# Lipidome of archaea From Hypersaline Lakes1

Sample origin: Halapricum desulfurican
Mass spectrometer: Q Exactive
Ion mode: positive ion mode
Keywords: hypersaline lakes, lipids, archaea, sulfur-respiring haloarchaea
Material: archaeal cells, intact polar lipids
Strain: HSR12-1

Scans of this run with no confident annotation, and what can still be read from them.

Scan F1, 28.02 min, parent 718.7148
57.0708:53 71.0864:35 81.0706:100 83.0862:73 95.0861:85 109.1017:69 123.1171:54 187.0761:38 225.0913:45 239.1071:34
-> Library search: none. No formula scored well. Small ions: 123.1171 C9H15+, 109.1017 C8H13+, 95.0861 C7H11+, 83.0862 C6H11+, 81.0706 C6H9+.

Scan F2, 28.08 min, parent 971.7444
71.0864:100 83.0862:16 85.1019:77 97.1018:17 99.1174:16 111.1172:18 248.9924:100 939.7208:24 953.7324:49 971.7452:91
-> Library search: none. No formula scored well. Losses from the precursor: CH4O to 939.7208. Small ions: 111.1172 C8H15+, 99.1174 C7H15+, 97.1018 C7H13+, 85.1019 C6H13+, 83.0862 C6H11+.

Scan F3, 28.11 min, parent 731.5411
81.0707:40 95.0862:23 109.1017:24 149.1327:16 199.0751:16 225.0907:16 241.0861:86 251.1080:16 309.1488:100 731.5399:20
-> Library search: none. No formula scored well. Small ions: 149.1327 C11H17+, 109.1017 C8H13+, 95.0862 C7H11+, 81.0707 C6H9+.

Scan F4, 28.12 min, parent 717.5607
57.0708:80[C4H9+] 71.0864:77[C5H11+] 81.0706:100[C6H9+] 83.0862:68[C6H11+] 95.0862:89[C7H11+] 97.1018:64[C7H13+] 109.1016:78[C8H13+] 111.1172:52[C8H15+] 123.1171:54[C9H15+] 225.0913:59[C15H13O2+]
-> The ion is C51H73O2+. Class: Prenol lipids. A better scan would help confirm this.

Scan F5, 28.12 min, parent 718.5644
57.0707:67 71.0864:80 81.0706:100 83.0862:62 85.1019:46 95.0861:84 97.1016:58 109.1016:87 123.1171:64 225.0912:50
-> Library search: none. No formula scored well. Small ions: 123.1171 C9H15+, 109.1016 C8H13+, 97.1016 C7H13+, 95.0861 C7H11+, 85.1019 C6H13+, 83.0862 C6H11+, 81.0706 C6H9+.

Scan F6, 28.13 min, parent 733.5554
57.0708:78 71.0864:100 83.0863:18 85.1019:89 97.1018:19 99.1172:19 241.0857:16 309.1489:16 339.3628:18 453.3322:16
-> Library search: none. No formula scored well. Small ions: 99.1172 C7H15+, 97.1018 C7H13+, 85.1019 C6H13+, 83.0863 C6H11+.

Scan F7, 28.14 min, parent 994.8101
71.0864:49[C5H11+] 85.1020:45[C6H13+] 93.0555:15[C3H9O3+] 99.1177:16[C7H15+] 256.9601:13 270.9743:43 288.9851:100 373.3690:47[C23H49O3+] 653.6818:60[C43H89O3+] 746.7477:18
-> Best ion formula, uncertain: C55H112NO13+.
Structure candidates for C55H108O13 [M+NH4]+, most likely first: CC(C)CCCC(C)CCCC(C)CCCC(C)CCOCC(COC1OC(COC2OC(CO)C(O)C(O)C2O)C(O)C(O)C1O)OCCC(C)CCCC(C)CCCC(C)CCCC(C)C (18%); CC(C)CCCC(C)CCCC(C)CCCC(C)CCOCC(COC1OC(CO)C(OC2OC(CO)C(O)C(O)C2O)C(O)C1O)OCCC(C)CCCC(C)CCCC(C)CCCC(C)C (5%); CC(C)CCCC(C)CCCC(C)CCCC(C)CCOCC(COCCC(C)CCCC(C)CCCC(C)CCCC(C)C)OC1OC(CO)C(OC2OC(CO)C(O)C(O)C2O)C(O)C1O (4%); CC(C)CCCC(C)CCCC(C)CCCC(C)CCOCC(COC1OC(C(O)COC2OC(C(O)CO)C(O)C2O)C(O)C1O)OCCC(C)CCCC(C)CCCC(C)CCCC(C)C (3%); not listed (70%)

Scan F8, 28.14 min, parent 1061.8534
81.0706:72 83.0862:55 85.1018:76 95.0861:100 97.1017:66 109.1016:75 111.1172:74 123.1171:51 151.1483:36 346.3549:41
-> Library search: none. No formula scored well. Small ions: 123.1171 C9H15+, 111.1172 C8H15+, 109.1016 C8H13+, 97.1017 C7H13+, 95.0861 C7H11+, 85.1018 C6H13+, 83.0862 C6H11+, 81.0706 C6H9+.

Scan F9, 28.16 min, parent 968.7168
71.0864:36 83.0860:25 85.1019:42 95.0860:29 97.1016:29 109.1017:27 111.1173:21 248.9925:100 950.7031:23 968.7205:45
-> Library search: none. No formula scored well. Small ions: 111.1173 C8H15+, 109.1017 C8H13+, 97.1016 C7H13+, 95.0860 C7H11+, 85.1019 C6H13+, 83.0860 C6H11+, 71.0864 C5H11+.

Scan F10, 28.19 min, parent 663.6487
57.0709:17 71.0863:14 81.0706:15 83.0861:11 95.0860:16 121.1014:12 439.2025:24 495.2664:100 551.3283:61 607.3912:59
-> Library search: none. No formula scored well. Small ions: 121.1014 C9H13+, 95.0860 C7H11+, 83.0861 C6H11+, 81.0706 C6H9+, 71.0863 C5H11+.

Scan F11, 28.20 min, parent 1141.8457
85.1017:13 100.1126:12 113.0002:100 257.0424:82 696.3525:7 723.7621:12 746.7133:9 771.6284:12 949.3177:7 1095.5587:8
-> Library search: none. No formula scored well. Small ions: 100.1126 C6H14N+, 85.1017 C6H13+.

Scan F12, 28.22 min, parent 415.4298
81.0706:14[C6H9+] 83.0863:13[C6H11+] 95.0861:21[C7H11+] 97.1017:10[C7H13+] 109.1016:19[C8H13+] 123.1170:11[C9H15+] 149.1326:14[C11H17+] 219.2111:12[C16H27+] 233.2265:42 415.4301:100[precursor]
-> Best ion formula, uncertain: C30H55+.

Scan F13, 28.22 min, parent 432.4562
57.0708:43[C4H9+] 71.0863:38[C5H11+] 81.0705:51[C6H9+] 83.0862:100[C6H11+] 95.0861:55[C7H11+] 97.1017:64[C7H13+] 109.1016:54[C8H13+] 111.1172:51[C8H15+] 123.1172:37[C9H15+] 415.4303:38
-> Best ion formula, uncertain: C30H58N+. This ion alone may not settle the call.

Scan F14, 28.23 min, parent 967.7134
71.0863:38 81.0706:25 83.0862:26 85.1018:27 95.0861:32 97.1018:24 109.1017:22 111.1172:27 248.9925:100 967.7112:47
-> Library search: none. No formula scored well. Small ions: 111.1172 C8H15+, 109.1017 C8H13+, 97.1018 C7H13+, 95.0861 C7H11+, 85.1018 C6H13+, 83.0862 C6H11+, 81.0706 C6H9+, 71.0863 C5H11+.

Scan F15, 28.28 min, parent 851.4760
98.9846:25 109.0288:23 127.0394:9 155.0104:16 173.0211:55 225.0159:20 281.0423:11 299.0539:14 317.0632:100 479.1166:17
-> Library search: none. No formula scored well. Small ions: 127.0394 C6H7O3+, 109.0288 C6H5O2+.

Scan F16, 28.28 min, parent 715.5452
69.0706:20[C5H9+] 81.0706:100[C6H9+] 95.0861:33[C7H11+] 107.0859:27[C8H11+] 109.1014:32[C8H13+] 121.1013:22[C9H13+] 187.0754:23[C12H11O2+] 225.0910:58 251.1077:28[C17H15O2+] 715.5431:30[precursor]
-> Best ion formula, uncertain: C51H71O2+.

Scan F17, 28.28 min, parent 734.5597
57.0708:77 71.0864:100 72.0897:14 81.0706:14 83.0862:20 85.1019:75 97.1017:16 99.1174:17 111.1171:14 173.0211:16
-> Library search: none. No formula scored well. Small ions: 111.1171 C8H15+, 99.1174 C7H15+, 97.1017 C7H13+, 85.1019 C6H13+, 83.0862 C6H11+, 81.0706 C6H9+.

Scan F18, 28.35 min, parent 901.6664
71.0864:100[C5H11+] 85.1019:75[C6H13+] 97.1019:14[C7H13+] 99.1174:21[C7H15+] 111.1174:16[C8H15+] 113.1330:13[C8H17+] 169.0263:14[C4H10O5P+] 248.9926:90[C4H11O8P2+] 883.6545:32 901.6655:54[precursor]
-> [M+H]+ of C47H98O11P2; a weak lead is PGP-Me, COP(=O)(O)OCC(O)COP(=O)(O)OCC(COCCC(C)CCCC(C)CCCC(C)CCCC(C)C)OCCC(C)CCCC(C)CCCC(C)CCCC(C)C or something close to it.
Structure candidates for C47H98O11P2 [M+H]+, most likely first: PGP-Me, COP(=O)(O)OCC(O)COP(=O)(O)OCC(COCCC(C)CCCC(C)CCCC(C)CCCC(C)C)OCCC(C)CCCC(C)CCCC(C)CCCC(C)C (54%); not listed (46%)

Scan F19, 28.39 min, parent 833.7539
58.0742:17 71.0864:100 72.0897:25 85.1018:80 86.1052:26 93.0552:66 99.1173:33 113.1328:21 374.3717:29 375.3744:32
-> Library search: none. No formula scored well. Small ions: 113.1328 C8H17+, 99.1173 C7H15+, 93.0552 C3H9O3+, 85.1018 C6H13+.

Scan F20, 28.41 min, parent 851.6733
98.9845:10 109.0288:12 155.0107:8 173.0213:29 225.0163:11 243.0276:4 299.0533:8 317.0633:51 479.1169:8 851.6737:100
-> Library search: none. No formula scored well. Small ions: 109.0288 C6H5O2+.

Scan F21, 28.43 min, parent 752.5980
81.0706:68[C6H9+] 83.0862:49[C6H11+] 95.0861:82[C7H11+] 109.1016:67[C8H13+] 121.1015:42[C9H13+] 123.1172:40[C9H15+] 135.1171:46[C10H15+] 149.1328:45[C11H17+] 187.0757:100[C12H11O2+] 253.1226:49[C17H17O2+]
-> Ion C51H78NO3+, likely [M+NH4]+ of C51H74O3; structure open.

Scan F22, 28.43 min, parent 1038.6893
97.0290:12[C5H5O2+] 112.0509:100[C4H6N3O+] 155.0106:4 185.0381:2 208.0728:6[C9H10N3O3+] 314.9388:3 435.3253:4[C23H48O5P+] 578.1418:3 896.7097:2 1038.6885:22[precursor]
-> [M+H]+ of C52H101N3O13P2; a weak lead is CDP-2,3-bis-O-(phytanyl)-glycerol, CC(C)CCCC(C)CCCC(C)CCCC(C)CCOCC(COP(=O)(O)OP(=O)(O)OCC1OC(n2ccc(N)nc2=O)C(O)C1O)OCCC(C)CCCC(C)CCCC(C)CCCC(C)C or something close to it.
Structure candidates for C52H101N3O13P2 [M+H]+, most likely first: CDP-2,3-bis-O-(phytanyl)-glycerol, CC(C)CCCC(C)CCCC(C)CCCC(C)CCOCC(COP(=O)(O)OP(=O)(O)OCC1OC(n2ccc(N)nc2=O)C(O)C1O)OCCC(C)CCCC(C)CCCC(C)CCCC(C)C (35%); not listed (65%)

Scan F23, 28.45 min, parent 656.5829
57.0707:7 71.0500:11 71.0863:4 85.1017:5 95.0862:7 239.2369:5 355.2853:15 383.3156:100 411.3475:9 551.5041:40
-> The ion is C39H78NO6+.

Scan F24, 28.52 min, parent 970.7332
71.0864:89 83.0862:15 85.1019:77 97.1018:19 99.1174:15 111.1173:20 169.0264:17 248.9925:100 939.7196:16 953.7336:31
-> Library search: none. No formula scored well. Small ions: 111.1173 C8H15+, 99.1174 C7H15+, 97.1018 C7H13+, 85.1019 C6H13+, 83.0862 C6H11+.

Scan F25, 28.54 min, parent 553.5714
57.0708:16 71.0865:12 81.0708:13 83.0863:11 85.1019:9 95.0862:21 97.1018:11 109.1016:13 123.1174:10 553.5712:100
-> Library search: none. No formula scored well. Small ions: 123.1174 C9H15+, 109.1016 C8H13+, 97.1018 C7H13+, 95.0862 C7H11+, 85.1019 C6H13+, 83.0863 C6H11+.

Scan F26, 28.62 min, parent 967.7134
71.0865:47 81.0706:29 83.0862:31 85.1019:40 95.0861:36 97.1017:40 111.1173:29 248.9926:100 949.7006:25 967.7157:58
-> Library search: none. No formula scored well. Small ions: 111.1173 C8H15+, 97.1017 C7H13+, 95.0861 C7H11+, 85.1019 C6H13+, 83.0862 C6H11+, 81.0706 C6H9+.

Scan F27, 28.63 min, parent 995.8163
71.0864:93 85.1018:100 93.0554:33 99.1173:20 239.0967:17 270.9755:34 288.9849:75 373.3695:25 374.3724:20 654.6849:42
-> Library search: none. No formula scored well. Small ions: 99.1173 C7H15+, 93.0554 C3H9O3+, 85.1018 C6H13+.

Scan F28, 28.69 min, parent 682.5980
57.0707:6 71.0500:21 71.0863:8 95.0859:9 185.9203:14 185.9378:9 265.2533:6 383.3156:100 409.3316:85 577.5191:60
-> The ion is C41H80NO6+.

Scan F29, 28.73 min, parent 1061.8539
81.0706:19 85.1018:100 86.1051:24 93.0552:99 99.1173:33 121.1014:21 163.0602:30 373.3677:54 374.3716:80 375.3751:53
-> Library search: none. No formula scored well. Small ions: 121.1014 C9H13+, 99.1173 C7H15+, 93.0552 C3H9O3+, 85.1018 C6H13+, 81.0706 C6H9+.

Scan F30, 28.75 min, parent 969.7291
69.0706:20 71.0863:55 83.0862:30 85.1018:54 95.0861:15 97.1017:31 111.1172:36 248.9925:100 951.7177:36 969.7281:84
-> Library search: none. No formula scored well. Small ions: 111.1172 C8H15+, 97.1017 C7H13+, 95.0861 C7H11+, 85.1018 C6H13+, 83.0862 C6H11+, 71.0863 C5H11+, 69.0706 C5H9+.

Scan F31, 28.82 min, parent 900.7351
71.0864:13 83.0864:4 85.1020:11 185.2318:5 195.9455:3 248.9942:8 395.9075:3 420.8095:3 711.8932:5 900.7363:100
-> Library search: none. No formula scored well. Small ions: 85.1020 C6H13+, 83.0864 C6H11+.

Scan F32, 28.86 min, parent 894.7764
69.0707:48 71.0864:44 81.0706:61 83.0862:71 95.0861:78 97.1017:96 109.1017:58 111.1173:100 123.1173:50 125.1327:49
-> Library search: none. No formula scored well. Small ions: 125.1327 C9H17+, 123.1173 C9H15+, 111.1173 C8H15+, 109.1017 C8H13+, 97.1017 C7H13+, 95.0861 C7H11+, 83.0862 C6H11+, 81.0706 C6H9+, 69.0707 C5H9+.

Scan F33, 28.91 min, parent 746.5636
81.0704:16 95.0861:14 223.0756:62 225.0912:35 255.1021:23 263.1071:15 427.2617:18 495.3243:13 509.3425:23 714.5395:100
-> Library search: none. No formula scored well. Losses from the precursor: CH4O to 714.5395. Small ions: 95.0861 C7H11+, 81.0704 C6H9+.

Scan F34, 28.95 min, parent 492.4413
57.0708:6[C4H9+] 71.0863:4[C5H11+] 85.1019:5[C6H13+] 107.0496:89[C7H7O+] 149.0599:100[C9H9O2+] 163.1120:14[C11H15O+] 167.0704:42[C9H11O3+] 205.1231:5[C13H17O2+] 419.3526:35 475.4160:3
-> [M+NH4]+ of C31H54O3; a weak lead is octadecyl 3-(3-tert-butyl-4-hydroxyphenyl)propanoate, CCCCCCCCCCCCCCCCCCOC(=O)CCc1ccc(O)c(C(C)(C)C)c1 or something close to it.
Structure candidates for C31H54O3 [M+NH4]+, most likely first: octadecyl 3-(3-tert-butyl-4-hydroxyphenyl)propanoate, CCCCCCCCCCCCCCCCCCOC(=O)CCc1ccc(O)c(C(C)(C)C)c1 (41%); tetradecyl 3-(3,5-ditert-butyl-4-hydroxyphenyl)propanoate, CCCCCCCCCCCCCCOC(=O)CCc1cc(C(C)(C)C)c(O)c(C(C)(C)C)c1 (4%); not listed (55%)
